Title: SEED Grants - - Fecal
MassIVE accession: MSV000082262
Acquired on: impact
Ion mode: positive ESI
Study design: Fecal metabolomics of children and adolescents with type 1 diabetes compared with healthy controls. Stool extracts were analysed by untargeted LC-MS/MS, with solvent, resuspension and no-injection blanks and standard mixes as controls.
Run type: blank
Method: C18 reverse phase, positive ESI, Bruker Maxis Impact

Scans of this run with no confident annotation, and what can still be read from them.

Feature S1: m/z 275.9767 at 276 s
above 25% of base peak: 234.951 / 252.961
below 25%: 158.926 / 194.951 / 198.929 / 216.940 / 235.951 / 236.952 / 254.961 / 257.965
Reads as inorganic or metal-containing ion.

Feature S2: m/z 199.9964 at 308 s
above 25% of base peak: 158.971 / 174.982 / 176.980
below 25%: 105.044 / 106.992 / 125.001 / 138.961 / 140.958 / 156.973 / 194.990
Reads as inorganic or metal-containing ion.

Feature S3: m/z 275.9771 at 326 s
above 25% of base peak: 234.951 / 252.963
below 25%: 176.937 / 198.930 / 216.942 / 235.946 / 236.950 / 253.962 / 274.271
Reads as inorganic or metal-containing ion.

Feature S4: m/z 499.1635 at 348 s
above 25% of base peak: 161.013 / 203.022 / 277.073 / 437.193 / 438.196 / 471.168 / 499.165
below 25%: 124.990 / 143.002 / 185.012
Reads as metal adduct ion. A better scan would help confirm this.

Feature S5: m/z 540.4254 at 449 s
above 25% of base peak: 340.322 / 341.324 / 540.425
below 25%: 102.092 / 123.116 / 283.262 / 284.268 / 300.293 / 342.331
C31H58NO6+; most likely C31H57NO6 as [M+H]+. No structure assigned.
Peaks: m/z 540.425 C31H58NO6+ (precursor); m/z 340.322 C21H42NO2+; m/z 283.262 C18H35O2+; m/z 123.116 C9H15+; m/z 102.092 C5H12NO+
Ranked candidates for C31H57NO6 [M+H]+: CCCCCCCCCCCCCCCC(=O)OCCN1C(C)(C)CC(OC(=O)CCC(=O)O)CC1(C)C (in silico), p=0.23; something else, p=0.77

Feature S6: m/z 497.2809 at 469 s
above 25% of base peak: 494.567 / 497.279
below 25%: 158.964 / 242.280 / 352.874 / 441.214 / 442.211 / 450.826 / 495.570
Ion formula C28H43NaO4P+; adduct and structure open. This ion alone may not settle the call.

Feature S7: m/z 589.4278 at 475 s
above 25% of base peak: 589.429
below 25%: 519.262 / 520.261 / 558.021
Tentative composition C30H62NaO9+. This ion alone may not settle the call.

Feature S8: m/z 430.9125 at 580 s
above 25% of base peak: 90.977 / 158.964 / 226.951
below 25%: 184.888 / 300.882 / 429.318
Reads as salt cluster ion (C6H6O12Na7+).

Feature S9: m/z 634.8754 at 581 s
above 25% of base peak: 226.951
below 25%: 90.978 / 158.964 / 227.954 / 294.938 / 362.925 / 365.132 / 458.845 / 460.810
Reads as inorganic or metal-containing ion.

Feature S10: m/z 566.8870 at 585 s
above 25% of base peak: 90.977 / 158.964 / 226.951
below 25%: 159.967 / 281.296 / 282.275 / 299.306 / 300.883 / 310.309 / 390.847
Reads as inorganic or metal-containing ion.

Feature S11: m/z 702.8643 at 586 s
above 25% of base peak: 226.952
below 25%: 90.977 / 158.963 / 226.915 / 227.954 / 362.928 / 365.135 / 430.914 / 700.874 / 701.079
Reads as salt cluster ion (C7H14O21P2Na9+).

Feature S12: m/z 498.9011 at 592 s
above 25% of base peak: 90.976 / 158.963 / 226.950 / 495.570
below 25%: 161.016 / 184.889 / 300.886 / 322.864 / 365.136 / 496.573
Reads as inorganic or metal-containing ion.

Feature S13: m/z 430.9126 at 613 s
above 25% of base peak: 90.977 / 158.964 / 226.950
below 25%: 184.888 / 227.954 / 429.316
Reads as salt cluster ion (C6H6O12Na7+).

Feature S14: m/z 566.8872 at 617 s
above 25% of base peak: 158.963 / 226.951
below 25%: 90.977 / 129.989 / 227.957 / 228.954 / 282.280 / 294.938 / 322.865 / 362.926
Reads as inorganic or metal-containing ion.

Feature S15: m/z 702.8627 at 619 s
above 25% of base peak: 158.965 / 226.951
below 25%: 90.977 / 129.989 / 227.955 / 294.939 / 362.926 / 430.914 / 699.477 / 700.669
Reads as salt cluster ion (C7H14O21P2Na9+).

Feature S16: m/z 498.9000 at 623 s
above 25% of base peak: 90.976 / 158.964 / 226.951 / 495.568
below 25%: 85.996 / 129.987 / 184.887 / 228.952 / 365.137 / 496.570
Reads as salt cluster ion (C7H3O10F6Na6+).

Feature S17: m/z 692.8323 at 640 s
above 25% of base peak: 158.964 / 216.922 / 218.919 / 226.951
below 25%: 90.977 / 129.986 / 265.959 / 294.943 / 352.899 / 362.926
Reads as inorganic or metal-containing ion.

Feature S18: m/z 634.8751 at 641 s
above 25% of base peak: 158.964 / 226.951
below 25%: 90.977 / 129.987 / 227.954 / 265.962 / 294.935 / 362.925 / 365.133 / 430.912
Reads as inorganic or metal-containing ion.

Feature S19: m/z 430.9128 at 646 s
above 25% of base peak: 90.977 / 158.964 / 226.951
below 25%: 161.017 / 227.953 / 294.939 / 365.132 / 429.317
Reads as inorganic or metal-containing ion.

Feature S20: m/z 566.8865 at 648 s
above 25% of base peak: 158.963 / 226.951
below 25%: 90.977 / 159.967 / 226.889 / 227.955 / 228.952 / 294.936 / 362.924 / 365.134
Reads as inorganic or metal-containing ion.

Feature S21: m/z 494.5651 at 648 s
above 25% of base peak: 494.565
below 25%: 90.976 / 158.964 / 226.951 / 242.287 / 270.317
Reads as inorganic or metal-containing ion. A better scan would help confirm this.

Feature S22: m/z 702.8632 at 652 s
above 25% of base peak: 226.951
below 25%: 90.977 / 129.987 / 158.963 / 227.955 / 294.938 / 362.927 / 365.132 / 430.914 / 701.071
Reads as salt cluster ion (C7H14O21P2Na9+).

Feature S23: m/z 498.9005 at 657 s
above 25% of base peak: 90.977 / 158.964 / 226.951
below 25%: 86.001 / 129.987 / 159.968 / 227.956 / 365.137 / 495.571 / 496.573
Reads as salt cluster ion (C7H3O10F6Na6+).

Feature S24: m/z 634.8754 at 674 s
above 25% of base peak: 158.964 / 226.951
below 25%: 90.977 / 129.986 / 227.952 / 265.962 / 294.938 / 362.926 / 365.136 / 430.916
Reads as inorganic or metal-containing ion.

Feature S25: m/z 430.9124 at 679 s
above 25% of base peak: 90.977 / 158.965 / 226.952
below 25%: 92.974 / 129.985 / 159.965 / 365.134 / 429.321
Reads as inorganic or metal-containing ion.

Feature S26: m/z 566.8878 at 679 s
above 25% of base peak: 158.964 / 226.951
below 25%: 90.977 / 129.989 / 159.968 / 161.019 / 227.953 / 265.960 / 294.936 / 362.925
Reads as inorganic or metal-containing ion.

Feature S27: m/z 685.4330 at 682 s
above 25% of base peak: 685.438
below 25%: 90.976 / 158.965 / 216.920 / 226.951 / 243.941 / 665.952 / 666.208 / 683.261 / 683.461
Tentative composition C42H63NaO4P+. This ion alone may not settle the call.

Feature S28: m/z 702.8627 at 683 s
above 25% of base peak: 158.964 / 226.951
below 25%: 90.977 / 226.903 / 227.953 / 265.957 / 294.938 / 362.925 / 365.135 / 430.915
Reads as salt cluster ion (C7H14O21P2Na9+).

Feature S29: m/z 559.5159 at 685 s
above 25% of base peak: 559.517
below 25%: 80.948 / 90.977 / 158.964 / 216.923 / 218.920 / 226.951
Reads as inorganic or metal-containing ion.

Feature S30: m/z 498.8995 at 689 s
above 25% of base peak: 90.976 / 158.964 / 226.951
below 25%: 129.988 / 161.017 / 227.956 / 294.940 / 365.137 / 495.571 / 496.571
Reads as salt cluster ion (C7H3O10F6Na6+).

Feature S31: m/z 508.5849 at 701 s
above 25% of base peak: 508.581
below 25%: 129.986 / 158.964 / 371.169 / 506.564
Reads as inorganic or metal-containing ion. A better scan would help confirm this.

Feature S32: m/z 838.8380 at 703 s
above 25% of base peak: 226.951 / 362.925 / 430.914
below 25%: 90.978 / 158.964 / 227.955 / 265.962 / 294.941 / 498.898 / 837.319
Reads as salt cluster ion (C9H8O17F12P2Na7+).

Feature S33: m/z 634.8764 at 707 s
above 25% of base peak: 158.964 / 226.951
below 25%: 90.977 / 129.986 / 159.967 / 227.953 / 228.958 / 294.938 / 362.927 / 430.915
Reads as inorganic or metal-containing ion.

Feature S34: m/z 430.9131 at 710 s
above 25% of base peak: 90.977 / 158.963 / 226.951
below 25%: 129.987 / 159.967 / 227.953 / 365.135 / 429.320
Reads as inorganic or metal-containing ion.
